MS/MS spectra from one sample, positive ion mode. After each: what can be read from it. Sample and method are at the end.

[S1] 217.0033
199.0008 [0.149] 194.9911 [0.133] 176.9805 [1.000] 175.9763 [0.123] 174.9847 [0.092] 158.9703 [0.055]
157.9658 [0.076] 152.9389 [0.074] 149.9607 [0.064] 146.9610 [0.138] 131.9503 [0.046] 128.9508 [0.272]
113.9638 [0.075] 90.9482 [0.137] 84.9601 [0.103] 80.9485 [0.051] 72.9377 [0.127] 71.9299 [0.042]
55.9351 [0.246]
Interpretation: Likely inorganic or metal-containing ion. (p = 0.65). RT 18 s.

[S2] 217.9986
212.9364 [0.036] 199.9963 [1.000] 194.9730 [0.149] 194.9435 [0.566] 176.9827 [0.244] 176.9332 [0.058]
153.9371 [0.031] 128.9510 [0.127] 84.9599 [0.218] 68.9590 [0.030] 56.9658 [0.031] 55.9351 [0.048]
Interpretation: Likely inorganic or metal-containing ion. (p = 0.80). RT 22 s.

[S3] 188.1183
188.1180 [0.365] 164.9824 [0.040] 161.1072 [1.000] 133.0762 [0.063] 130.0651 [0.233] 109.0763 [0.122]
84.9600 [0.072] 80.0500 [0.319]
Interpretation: Tentatively 1-methyl-5-pyridin-3-ylpyrrolidine-2-carbonitrile, CN1C(C#N)CCC1c1cccnc1 (C11H13N3, [M+H]+). Likely class: Pyridines and derivatives. (p = 0.63). RT 28 s.
Annotated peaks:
  80.0500 C5H6N+
  109.0763 C6H9N2+
  130.0651 C9H8N+
  133.0762 C8H9N2+
  161.1072 C10H13N2+
  188.1180 C11H14N3+ precursor
Structure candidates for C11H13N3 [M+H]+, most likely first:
  1-methyl-5-pyridin-3-ylpyrrolidine-2-carbonitrile, CN1C(C#N)CCC1c1cccnc1, p=0.63
  2-[(2S)-2-pyridin-3-ylpyrrolidin-1-yl]acetonitrile, N#CCN1CCCC1c1cccnc1, p=0.18
  none of these, p=0.19

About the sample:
Instrument: Q Exactive Plus
Study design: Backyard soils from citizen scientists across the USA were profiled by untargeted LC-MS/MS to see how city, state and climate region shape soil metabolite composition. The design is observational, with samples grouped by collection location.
Run details: method: C18 reverse phase, positive mode, Q Exactive Plus; state: OK; setting: city: Oklahoma City; extract: methanol/dichloromethane/ethyl acetate/acetonitrile 1:1:1:1; material: backyard soil
Data set: Universtiy of Oklahoma USA soils 2019
Tags: soil, citizen science
